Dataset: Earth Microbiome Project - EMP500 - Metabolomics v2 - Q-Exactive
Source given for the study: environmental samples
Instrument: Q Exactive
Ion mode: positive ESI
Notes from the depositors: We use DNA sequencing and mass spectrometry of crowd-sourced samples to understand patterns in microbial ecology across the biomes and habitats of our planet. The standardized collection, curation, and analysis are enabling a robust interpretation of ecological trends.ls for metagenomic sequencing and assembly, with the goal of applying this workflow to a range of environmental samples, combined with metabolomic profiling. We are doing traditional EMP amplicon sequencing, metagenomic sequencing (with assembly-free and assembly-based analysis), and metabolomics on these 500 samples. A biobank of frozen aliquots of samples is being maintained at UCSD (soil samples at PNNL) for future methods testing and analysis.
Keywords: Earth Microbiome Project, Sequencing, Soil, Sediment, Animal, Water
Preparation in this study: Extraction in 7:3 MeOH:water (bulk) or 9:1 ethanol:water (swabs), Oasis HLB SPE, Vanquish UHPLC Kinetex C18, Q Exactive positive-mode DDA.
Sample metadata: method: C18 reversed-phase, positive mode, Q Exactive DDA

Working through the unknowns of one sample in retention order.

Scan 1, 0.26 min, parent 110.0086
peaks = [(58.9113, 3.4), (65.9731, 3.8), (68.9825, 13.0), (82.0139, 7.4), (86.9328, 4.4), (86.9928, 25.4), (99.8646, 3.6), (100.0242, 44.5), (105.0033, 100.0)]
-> Likely magnesium adduct ion: MgC3H4NO2+. (p = 0.97)

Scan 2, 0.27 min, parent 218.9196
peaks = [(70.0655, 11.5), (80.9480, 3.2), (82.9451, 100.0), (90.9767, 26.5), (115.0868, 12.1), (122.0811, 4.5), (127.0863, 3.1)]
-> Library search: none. No confident formula.

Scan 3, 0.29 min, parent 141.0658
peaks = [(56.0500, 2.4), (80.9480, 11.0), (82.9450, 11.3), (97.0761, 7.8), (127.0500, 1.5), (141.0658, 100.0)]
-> The ion is C6H9N2O2+. A better scan would help confirm this.
